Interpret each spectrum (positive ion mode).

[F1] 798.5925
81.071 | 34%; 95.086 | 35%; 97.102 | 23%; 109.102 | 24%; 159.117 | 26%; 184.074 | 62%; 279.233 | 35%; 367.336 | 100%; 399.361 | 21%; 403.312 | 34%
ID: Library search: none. No confident formula. Low-mass fragments fit 109.102 C8H13+, 97.102 C7H13+, 95.086 C7H11+, 81.071 C6H9+. It comes off at 15.4 min.

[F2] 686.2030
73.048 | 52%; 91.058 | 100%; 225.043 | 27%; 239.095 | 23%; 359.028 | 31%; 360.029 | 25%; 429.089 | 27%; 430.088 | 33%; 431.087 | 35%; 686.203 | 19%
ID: Reads as siloxane background ion. It comes off at 7.5 min.

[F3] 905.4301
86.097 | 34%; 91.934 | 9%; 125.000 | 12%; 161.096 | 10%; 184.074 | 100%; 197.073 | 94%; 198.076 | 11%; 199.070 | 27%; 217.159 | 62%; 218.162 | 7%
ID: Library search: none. No confident formula. Low-mass fragments fit 86.097 C5H12N+. It comes off at 11.3 min.

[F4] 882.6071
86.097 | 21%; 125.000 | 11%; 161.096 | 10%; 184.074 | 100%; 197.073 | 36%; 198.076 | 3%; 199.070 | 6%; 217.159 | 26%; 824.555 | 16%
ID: Ion C52H85NO8P+, likely [M+H]+ of C52H84NO8P; structure open. Likely class: Glycerophospholipids. This scan alone may not settle the call. It comes off at 11.0 min.
Peak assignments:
- m/z 86.097 C5H12N+
- m/z 125.000 C2H6O4P+
- m/z 161.096 C11H13O+
- m/z 184.074 C5H15NO4P+
- m/z 217.159 C15H21O+
- m/z 824.555 C49H79NO7P+ (loss of C3H6O)

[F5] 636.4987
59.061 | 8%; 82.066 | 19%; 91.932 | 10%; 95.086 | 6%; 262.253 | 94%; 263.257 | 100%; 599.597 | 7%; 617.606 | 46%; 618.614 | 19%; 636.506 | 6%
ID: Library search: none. No confident formula. Low-mass fragments fit 95.086 C7H11+, 82.066 C5H8N+, 59.061 C2H7N2+. It comes off at 14.4 min.

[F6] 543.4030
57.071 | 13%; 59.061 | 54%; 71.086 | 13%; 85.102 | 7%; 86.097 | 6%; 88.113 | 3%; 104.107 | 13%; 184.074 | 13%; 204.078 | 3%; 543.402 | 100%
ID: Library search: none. No confident formula. Low-mass fragments fit 104.107 C5H14NO+, 88.113 C5H14N+, 86.097 C5H12N+, 85.102 C6H13+, 71.086 C5H11+, 59.061 C2H7N2+, 57.071 C4H9+. It comes off at 5.5 min.

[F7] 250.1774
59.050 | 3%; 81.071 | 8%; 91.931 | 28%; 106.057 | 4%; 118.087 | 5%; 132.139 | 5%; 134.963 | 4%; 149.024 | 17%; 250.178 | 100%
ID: Composition C13H25NNaO2+; not identified further. This ion alone may not settle the call. It comes off at 5.2 min.

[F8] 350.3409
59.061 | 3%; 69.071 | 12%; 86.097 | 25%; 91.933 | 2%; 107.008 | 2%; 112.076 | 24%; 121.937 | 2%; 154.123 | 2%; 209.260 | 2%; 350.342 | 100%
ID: Ion C23H44NO+, likely [M+H]+ of C23H43NO; structure open. Likely class: Piperidines. It comes off at 12.7 min.
Peak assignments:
- m/z 69.071 C5H9+
- m/z 86.097 C5H12N+
- m/z 112.076 C6H10NO+
- m/z 154.123 C9H16NO+
- m/z 350.342 precursor

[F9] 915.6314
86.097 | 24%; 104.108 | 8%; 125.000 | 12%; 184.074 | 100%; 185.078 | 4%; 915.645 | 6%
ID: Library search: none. No confident formula. Low-mass fragments fit 104.108 C5H14NO+, 86.097 C5H12N+. It comes off at 13.6 min.

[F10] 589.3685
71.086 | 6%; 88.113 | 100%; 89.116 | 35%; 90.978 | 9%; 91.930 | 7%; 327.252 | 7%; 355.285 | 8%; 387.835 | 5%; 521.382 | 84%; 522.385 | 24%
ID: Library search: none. No confident formula. Low-mass fragments fit 88.113 C5H14N+, 71.086 C5H11+. It comes off at 10.5 min.

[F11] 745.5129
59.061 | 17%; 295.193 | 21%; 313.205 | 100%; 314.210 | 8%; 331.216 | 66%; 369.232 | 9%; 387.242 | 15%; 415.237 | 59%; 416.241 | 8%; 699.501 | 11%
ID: Ion formula probably C38H74NaO12+. This ion alone may not settle the call. Much of the strong signal is not assigned to this ion. It comes off at 5.2 min.

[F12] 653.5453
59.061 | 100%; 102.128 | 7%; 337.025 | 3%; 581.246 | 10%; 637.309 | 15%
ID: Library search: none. No confident formula. Low-mass fragments fit 102.128 C6H16N+, 59.061 C2H7N2+. It comes off at 6.8 min.

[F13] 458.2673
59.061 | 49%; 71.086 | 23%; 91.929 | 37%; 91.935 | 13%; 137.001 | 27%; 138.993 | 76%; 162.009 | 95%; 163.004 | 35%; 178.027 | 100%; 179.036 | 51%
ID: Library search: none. No confident formula. Low-mass fragments fit 71.086 C5H11+, 59.061 C2H7N2+. It comes off at 5.6 min.

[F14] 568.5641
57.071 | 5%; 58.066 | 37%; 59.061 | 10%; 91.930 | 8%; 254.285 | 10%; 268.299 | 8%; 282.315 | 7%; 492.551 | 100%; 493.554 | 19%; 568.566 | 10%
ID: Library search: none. Ranked ion formulas (unconfirmed): C36H74NO3+ (score 0.44, explains 64%). Low-mass fragments fit 59.061 C2H7N2+, 58.066 C3H8N+. It comes off at 15.9 min.

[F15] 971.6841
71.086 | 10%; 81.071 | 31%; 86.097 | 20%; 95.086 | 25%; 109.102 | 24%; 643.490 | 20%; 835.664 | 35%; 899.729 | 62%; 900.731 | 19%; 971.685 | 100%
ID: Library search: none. No confident formula. Low-mass fragments fit 109.102 C8H13+, 95.086 C7H11+, 86.097 C5H12N+, 81.071 C6H9+, 71.086 C5H11+. It comes off at 14.5 min.

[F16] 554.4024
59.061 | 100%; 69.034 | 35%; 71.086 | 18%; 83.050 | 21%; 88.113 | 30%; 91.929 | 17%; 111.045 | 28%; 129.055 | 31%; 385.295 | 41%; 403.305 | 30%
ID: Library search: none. No confident formula. Low-mass fragments fit 88.113 C5H14N+, 71.086 C5H11+, 59.061 C2H7N2+. It comes off at 6.5 min.

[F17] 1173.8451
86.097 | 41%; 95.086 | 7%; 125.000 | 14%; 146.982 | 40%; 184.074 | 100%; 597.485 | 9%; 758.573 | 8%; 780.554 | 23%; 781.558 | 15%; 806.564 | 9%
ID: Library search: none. No confident formula. Low-mass fragments fit 95.086 C7H11+, 86.097 C5H12N+. It comes off at 12.5 min.

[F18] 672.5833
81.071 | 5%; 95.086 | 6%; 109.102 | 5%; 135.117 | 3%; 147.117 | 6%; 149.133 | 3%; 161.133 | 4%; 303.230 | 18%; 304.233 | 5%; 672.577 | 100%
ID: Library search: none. No confident formula. Low-mass fragments fit 135.117 C10H15+, 109.102 C8H13+, 95.086 C7H11+, 81.071 C6H9+. It comes off at 16.8 min.

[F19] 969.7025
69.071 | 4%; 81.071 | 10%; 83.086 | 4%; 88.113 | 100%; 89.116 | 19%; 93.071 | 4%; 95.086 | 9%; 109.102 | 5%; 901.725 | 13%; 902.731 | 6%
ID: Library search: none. No confident formula. Low-mass fragments fit 109.102 C8H13+, 95.086 C7H11+, 88.113 C5H14N+, 81.071 C6H9+. It comes off at 15.9 min.

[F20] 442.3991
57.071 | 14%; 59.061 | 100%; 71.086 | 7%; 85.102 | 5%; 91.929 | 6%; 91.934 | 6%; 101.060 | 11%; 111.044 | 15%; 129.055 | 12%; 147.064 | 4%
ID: Ion formula probably C27H53O4+. The selected precursor is its M+1 isotope peak. It comes off at 8.5 min.

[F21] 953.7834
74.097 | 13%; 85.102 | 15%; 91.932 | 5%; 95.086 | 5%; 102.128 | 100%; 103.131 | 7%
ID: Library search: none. No confident formula. Low-mass fragments fit 102.128 C6H16N+, 85.102 C6H13+, 74.097 C4H12N+. It comes off at 15.5 min.

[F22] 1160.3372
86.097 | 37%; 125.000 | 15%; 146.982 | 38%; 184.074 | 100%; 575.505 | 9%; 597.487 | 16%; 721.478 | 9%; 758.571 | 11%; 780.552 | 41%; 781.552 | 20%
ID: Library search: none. No confident formula. Low-mass fragments fit 86.097 C5H12N+. It comes off at 12.5 min.

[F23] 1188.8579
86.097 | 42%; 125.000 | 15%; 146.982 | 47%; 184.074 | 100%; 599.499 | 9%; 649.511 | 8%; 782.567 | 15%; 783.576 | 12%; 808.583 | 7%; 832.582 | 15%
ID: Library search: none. No confident formula. Low-mass fragments fit 86.097 C5H12N+. It comes off at 13.0 min.

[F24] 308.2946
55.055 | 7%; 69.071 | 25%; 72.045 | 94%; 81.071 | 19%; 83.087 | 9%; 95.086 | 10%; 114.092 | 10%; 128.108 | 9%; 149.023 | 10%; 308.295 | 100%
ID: A weak lead: FA 18:2 amide of dimethylamine, C20H37NO, [M+H]+. It comes off at 5.3 min.
Peak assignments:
- m/z 55.055 C4H7+
- m/z 69.071 C5H9+
- m/z 72.045 C3H6NO+
- m/z 81.071 C6H9+
- m/z 83.087 C6H11+
- m/z 95.086 C7H11+
- m/z 114.092 C6H12NO+
- m/z 128.108 C7H14NO+
- m/z 308.295 precursor

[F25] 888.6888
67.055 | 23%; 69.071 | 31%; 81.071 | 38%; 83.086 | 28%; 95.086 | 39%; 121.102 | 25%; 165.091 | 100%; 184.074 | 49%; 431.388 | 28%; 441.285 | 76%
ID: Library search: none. No confident formula. Low-mass fragments fit 121.102 C9H13+, 95.086 C7H11+, 83.086 C6H11+, 81.071 C6H9+, 69.071 C5H9+, 67.055 C5H7+. It comes off at 14.2 min.

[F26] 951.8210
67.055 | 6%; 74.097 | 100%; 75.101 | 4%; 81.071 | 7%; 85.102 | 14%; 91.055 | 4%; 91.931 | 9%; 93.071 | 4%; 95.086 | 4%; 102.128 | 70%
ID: Ion formula probably C61H108NO6+. The selected precursor is its M+1 isotope peak. It comes off at 15.6 min.

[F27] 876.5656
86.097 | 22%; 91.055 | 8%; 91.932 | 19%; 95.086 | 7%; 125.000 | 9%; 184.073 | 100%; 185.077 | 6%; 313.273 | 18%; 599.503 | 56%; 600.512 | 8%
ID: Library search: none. No confident formula. Low-mass fragments fit 95.086 C7H11+, 91.055 C7H7+, 86.097 C5H12N+. It comes off at 10.1 min.

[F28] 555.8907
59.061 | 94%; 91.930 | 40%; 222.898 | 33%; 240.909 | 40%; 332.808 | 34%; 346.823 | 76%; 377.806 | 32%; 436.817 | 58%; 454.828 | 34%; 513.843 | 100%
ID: Reads as inorganic or metal-containing ion. It comes off at 17.2 min.

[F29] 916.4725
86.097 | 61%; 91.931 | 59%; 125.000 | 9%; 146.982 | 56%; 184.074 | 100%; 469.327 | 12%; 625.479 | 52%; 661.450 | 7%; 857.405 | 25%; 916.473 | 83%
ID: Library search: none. No confident formula. Neutral losses: C3H9N to 857.405. Low-mass fragments fit 86.097 C5H12N+. It comes off at 11.3 min.

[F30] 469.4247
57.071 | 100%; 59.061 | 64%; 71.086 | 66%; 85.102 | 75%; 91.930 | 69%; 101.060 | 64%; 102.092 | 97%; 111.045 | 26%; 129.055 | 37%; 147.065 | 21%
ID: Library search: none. No confident formula. Low-mass fragments fit 85.102 C6H13+, 71.086 C5H11+, 59.061 C2H7N2+, 57.071 C4H9+. It comes off at 7.4 min.

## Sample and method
Organism or sample type: Homo sapiens
Mass spectrometer: Q-Exactive
Preparation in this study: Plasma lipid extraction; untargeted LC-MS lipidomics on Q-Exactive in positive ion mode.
Material: plasma
Method: positive mode LC-MS, Q-Exactive
Clinical group: early-stage lung cancer
Dataset: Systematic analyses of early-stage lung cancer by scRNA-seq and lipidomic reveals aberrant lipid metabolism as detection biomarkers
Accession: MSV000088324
